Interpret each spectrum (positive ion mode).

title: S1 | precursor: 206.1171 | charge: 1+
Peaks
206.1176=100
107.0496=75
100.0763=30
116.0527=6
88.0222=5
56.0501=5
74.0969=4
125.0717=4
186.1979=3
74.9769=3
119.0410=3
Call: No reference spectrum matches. Formula candidates: C12H16NO2+, score 0.39. Small ions: 107.0496 C7H7O+, 100.0763 C5H10NO+, 74.0969 C4H12N+, 56.0501 C3H6N+. Retention 114 s.

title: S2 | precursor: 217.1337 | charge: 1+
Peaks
172.1121=100 [C12H14N+]
70.0658=93 [C4H8N+]
120.0810=43 [C8H10N+]
217.1337=37 [precursor]
105.0703=11 [C8H9+]
148.0758=7 [C9H10NO+]
189.1387=5 [C12H17N2+]
82.0657=4
170.0965=4
106.0655=4
103.0547=3
Call: C13H17N2O+; most likely C13H16N2O as [M+H]+. No structure assigned. Confidence 0.76. Retention 114 s.

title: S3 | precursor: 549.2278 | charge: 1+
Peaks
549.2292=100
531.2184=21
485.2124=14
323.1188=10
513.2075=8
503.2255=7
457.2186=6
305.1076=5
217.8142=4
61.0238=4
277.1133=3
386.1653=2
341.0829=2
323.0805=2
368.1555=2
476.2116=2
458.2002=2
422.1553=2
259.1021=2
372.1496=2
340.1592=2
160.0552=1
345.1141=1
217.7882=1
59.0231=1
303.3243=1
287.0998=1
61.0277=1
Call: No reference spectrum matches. Formula candidates: C27H35ClFN4O5+, score 0.16. Mass differences fit H2O to 531.2184, 2 H2O to 513.2075, CH2O2 + H2O to 485.2124. Retention 116 s.

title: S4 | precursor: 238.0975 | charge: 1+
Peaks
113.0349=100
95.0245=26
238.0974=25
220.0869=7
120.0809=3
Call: C14H12N3O+; most likely C14H11N3O as [M+H]+. No structure assigned. Much of the strong signal is not assigned to this ion. Retention 117 s.

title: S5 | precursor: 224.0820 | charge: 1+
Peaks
136.0507=100 [C6H6N3O+]
224.0811=95 [precursor]
120.0559=54 [C6H6N3+]
155.9745=33
177.9564=22
200.9720=21
164.0459=15
220.8720=11
196.0751=10
153.9588=7
113.0708=7
156.9821=7
102.9484=6
181.1343=6
159.9460=6
180.1506=4
179.1174=4
174.9931=4
114.9485=4
118.0408=3
Call: Ion formula probably C13H10N3O+. Confidence 0.51. Retention 118 s.

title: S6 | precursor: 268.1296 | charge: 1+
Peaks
127.0868=100 [C6H11N2O+]
173.0925=69 [C7H13N2O3+]
86.0606=41 [C4H8NO+]
103.0507=32 [C3H7N2O2+]
171.1130=28 [C8H15N2O2+]
155.0813=24 [C7H11N2O2+]
69.0704=16 [C5H9+]
183.0923=15
169.0972=14 [C8H13N2O2+]
223.0864=11
183.0764=8 [C8H11N2O3+]
98.0607=8 [C5H8NO+]
86.0970=7 [C5H12N+]
115.0511=6 [C4H7N2O2+]
220.8852=6
67.0437=5
246.0487=5
Call: Ion formula probably C12H18N3O4+. Confidence 0.58. Retention 119 s.
Possible structures for C12H17N3O4 [M+H]+ (probability): 16% CCCC1NC(=O)N(CC(=O)N2CCCC2=O)C1=O (in silico); 84% none of these

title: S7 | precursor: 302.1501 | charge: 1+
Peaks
284.1392=100 [C16H18N3O2+]
175.0869=62 [C10H11N2O+]
157.0974=50 [C7H13N2O2+]
72.0815=48 [C4H10N+]
256.1445=48 [C15H18N3O+]
157.0763=43 [C10H9N2+]
158.0600=34 [C10H8NO+]
229.1342=34 [C14H17N2O+]
146.0601=30 [C9H8NO+]
130.0655=29 [C9H8N+]
141.1022=27 [C7H13N2O+]
302.1534=27 [precursor]
169.0973=27 [C8H13N2O2+]
134.0604=14 [C8H8NO+]
113.1076=13 [C6H13N2+]
69.0706=12 [C5H9+]
185.0712=11 [C11H9N2O+]
181.0970=10 [C9H13N2O2+]
274.1544=9
74.0971=8 [C4H12N+]
86.0970=8 [C5H12N+]
211.1236=8 [C14H15N2+]
106.0656=7 [C7H8N+]
132.0446=7 [C8H6NO+]
118.0865=7 [C5H12NO2+]
284.1740=6
84.0817=6 [C5H10N+]
152.0941=5
Call: [M+H]+ of C16H19N3O3; a weak lead is CC(C)C1NC(=O)C2CC3(O)c4ccccc4NC3N2C1=O or something close to it. Confidence 0.60. Retention 120 s.
Possible structures for C16H19N3O3 [M+H]+ (probability): 60% CC(C)C1NC(=O)C2CC3(O)c4ccccc4NC3N2C1=O; 40% none of these

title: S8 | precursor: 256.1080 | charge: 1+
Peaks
178.0613=100 [C8H8N3O2+]
150.0664=81 [C7H8N3O+]
256.1083=52 [precursor]
228.1213=6
74.0971=3
Call: C14H14N3O2+; most likely C14H13N3O2 as [M+H]+. No structure assigned. A better scan would help confirm this. Confidence 0.90. Retention 121 s.

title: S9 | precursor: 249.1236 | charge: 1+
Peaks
136.0759=100 [C8H10NO+]
143.0816=98 [C6H11N2O2+]
107.0496=43 [C7H7O+]
249.1236=13 [precursor]
119.0495=11 [C8H7O+]
101.0350=10 [C3H5N2O2+]
91.0548=8 [C7H7+]
162.0552=4
Call: [M+H]+ of C13H16N2O3; best candidate, uncertain: 5-[(4-hydroxyphenyl)methyl]-3-propylimidazolidine-2,4-dione, CCCN1C(=O)NC(Cc2ccc(O)cc2)C1=O. Confidence 0.68. Retention 122 s.
Possible structures for C13H16N2O3 [M+H]+ (probability): 68% 5-[(4-hydroxyphenyl)methyl]-3-propylimidazolidine-2,4-dione, CCCN1C(=O)NC(Cc2ccc(O)cc2)C1=O; 32% none of these

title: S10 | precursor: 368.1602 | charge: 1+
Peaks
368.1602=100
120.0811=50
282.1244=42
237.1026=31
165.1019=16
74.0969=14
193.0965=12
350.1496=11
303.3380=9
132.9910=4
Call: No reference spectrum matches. Formula: undetermined. Mass differences fit H2O to 350.1496. Small ions: 120.0811 C8H10N+, 74.0969 C4H12N+. Commonly read as 120.0811 (phenylalanine immonium), though other structures fit. Retention 123 s.

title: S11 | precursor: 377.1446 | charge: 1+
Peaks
257.1036=100 [C13H13N4O2+]
360.1195=79 [C17H18N3O6+]
229.0975=38 [C13H13N2O2+]
221.1068=30 [C15H13N2+]
209.1289=29 [C11H17N2O2+]
300.0976=21 [C15H14N3O4+]
244.0958=21 [C12H12N4O2+•]
260.0791=14 [C13H12N2O4+•]
282.0872=13 [C15H12N3O3+]
217.0970=12 [C12H13N2O2+]
70.0657=11 [C4H8N+]
74.0970=11 [C4H12N+]
239.0810=11 [C14H11N2O2+]
317.1140=10 [C16H17N2O5+]
186.1030=9 [C11H12N3+]
214.0980=9 [C12H12N3O+]
299.0894=8
145.0768=8 [C9H9N2+]
183.0916=7 [C12H11N2+]
175.0870=7 [C10H11N2O+]
290.1273=7
228.0883=7
357.0738=6
130.0652=6 [C9H8N+]
273.1066=6
274.1195=5 [C14H16N3O3+]
223.8929=5
131.0686=5
Call: [M+H]+ of C17H20N4O6; best candidate, uncertain: Riboflavin, Cc1cc2nc3c(=O)[nH]c(=O)nc-3n(CC(O)C(O)C(O)CO)c2cc1C. Likely class: Pteridines and derivatives. Confidence 0.67. Retention 124 s.
Possible structures for C17H20N4O6 [M+H]+ (probability): 67% Riboflavin, Cc1cc2nc3c(=O)[nH]c(=O)nc-3n(CC(O)C(O)C(O)CO)c2cc1C; 7% Cc1cc(CC(O)C(O)C(O)CO)c2nc3[nH]c(=O)[nH]c(=O)c3nc2c1C; 26% none of these

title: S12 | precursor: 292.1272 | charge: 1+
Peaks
74.0971=100 [C4H12N+]
292.1261=37 [precursor]
159.0637=30 [C5H12NaO4+]
158.0601=26 [C10H8NO+]
217.7660=17
247.0923=11 [C10H14N3NaO3+•]
274.1071=7
57.0704=5 [C4H9+]
217.7911=4
130.0661=4
246.1136=4
264.1215=3
131.0676=3
160.0719=3
Call: Ion formula probably C12H19N3NaO4+. Confidence 0.66. Retention 125 s.
Possible structures for C12H19N3O4 [M+Na]+ (probability): 18% NC(=O)CC(N)C(=O)N1CC2CCCC2C1C(=O)O; 82% none of these

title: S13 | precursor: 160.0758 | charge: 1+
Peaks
160.0759=100 [precursor]
117.0702=20 [C9H9+]
132.0810=11 [C9H10N+]
119.0606=11
115.0547=8 [C9H7+]
118.0655=8 [C8H8N+]
104.0579=4
113.9642=3
82.0293=2 [C4H4NO+]
131.9749=2
86.0606=1
56.9356=1
Call: C10H10NO+; most likely C10H9NO as [M+H]+. No structure assigned. Confidence 0.86. Retention 127 s.

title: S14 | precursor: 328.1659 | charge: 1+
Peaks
328.1656=100 [precursor]
300.1708=14 [C17H22N3O2+]
229.1337=14 [C14H17N2O+]
221.1160=12 [C11H15N3O2+•]
255.1492=11 [C16H19N2O+]
283.1458=9
282.1248=8 [C16H16N3O2+]
234.1236=7 [C12H16N3O2+]
137.1073=7 [C8H13N2+]
186.0909=5 [C12H12NO+]
257.1280=5 [C15H17N2O2+]
138.0548=4 [C7H8NO2+]
204.0899=4 [C11H12N2O2+•]
70.0657=3 [C4H8N+]
245.1284=3 [C14H17N2O2+]
167.0817=3 [C8H11N2O2+]
219.0635=3 [C10H9N3O3+•]
177.1022=3 [C10H13N2O+]
113.0706=3 [C5H9N2O+]
176.0940=2 [C10H12N2O+•]
91.0546=2 [C7H7+]
74.0970=2 [C4H12N+]
227.1198=2
217.1325=2
144.0443=2 [C9H6NO+]
107.0495=2 [C7H7O+]
254.1286=2 [C15H16N3O+]
213.1012=2
Call: C18H22N3O3+; most likely C18H21N3O3 as [M+H]+. No structure assigned. A better scan would help confirm this. Confidence 0.75. Retention 128 s.

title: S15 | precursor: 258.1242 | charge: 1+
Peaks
121.0287=100 [C7H5O2+]
121.0651=55 [C8H9O+]
113.0714=38 [C5H9N2O+]
215.1182=31 [C13H15N2O+]
213.1024=20 [C13H13N2O+]
258.1248=17 [precursor]
202.1344=14 [C12H16N3+]
214.1337=12 [C13H16N3+]
91.0548=12 [C7H7+]
118.0654=11 [C8H8N+]
230.1293=10 [C13H16N3O+]
85.0765=10 [C4H9N2+]
145.0762=9 [C9H9N2+]
114.0556=7 [C5H8NO2+]
185.1080=7 [C12H13N2+]
170.0968=6 [C12H12N+]
173.0711=5 [C10H9N2O+]
86.0605=4 [C4H8NO+]
138.0914=4
187.1222=4
70.0657=3
Call: Ion formula probably C14H16N3O2+. This ion alone may not settle the call. Confidence 0.58. Retention 128 s.

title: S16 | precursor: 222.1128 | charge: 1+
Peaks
105.0703=100 [C8H9+ from *CCc1ccccc1]
204.1020=36 [C12H14NO2+]
109.0401=3
166.0610=3
Call: [M+H]+ of C12H15NO3, probably O=C(O)CCC(=O)NCCc1ccccc1. Confidence 0.75. Retention 129 s.
Possible structures for C12H15NO3 [M+H]+ (probability): 75% O=C(O)CCC(=O)NCCc1ccccc1; 25% none of these

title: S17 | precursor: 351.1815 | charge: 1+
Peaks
351.1816=100 [precursor]
334.1546=36
207.0919=23 [C14H11N2+]
280.1081=16 [C16H14N3O2+]
224.1184=13 [C14H14N3+]
236.1178=10 [C15H14N3+]
209.1071=8 [C14H13N2+]
219.1490=8 [C13H19N2O+]
72.0813=8 [C4H10N+]
183.0919=8 [C12H11N2+]
252.1138=7 [C15H14N3O+]
195.0917=5 [C13H11N2+]
303.3434=5
252.0880=4
74.0969=4 [C4H12N+]
303.3088=4
208.1012=3
182.0847=3
323.1880=3 [C19H23N4O+]
141.1015=3
136.0950=2
300.9494=2
132.0543=2
240.0903=2
163.0864=2 [C9H11N2O+]
143.1154=2
203.9476=2
268.3032=2
Call: Ion formula probably C20H23N4O2+. Confidence 0.51. Retention 129 s.

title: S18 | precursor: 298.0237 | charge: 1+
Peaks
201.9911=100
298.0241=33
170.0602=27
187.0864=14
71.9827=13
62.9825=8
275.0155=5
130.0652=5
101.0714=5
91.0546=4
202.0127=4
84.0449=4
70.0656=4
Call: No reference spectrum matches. Formula: undetermined. Retention 131 s.

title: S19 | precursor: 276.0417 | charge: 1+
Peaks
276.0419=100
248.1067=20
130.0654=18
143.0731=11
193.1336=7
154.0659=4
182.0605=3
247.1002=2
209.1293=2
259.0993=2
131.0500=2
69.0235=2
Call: The ion is C10H11N3NaO3S+. This ion alone may not settle the call. Retention 131 s.

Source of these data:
Source: Bacillus subtilis
Study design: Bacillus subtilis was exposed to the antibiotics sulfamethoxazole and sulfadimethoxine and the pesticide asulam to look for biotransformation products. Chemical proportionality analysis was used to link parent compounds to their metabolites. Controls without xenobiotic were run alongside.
Treatment: sulfadimethoxine
Study: ChemProp2-Xenobiotic Metabolism
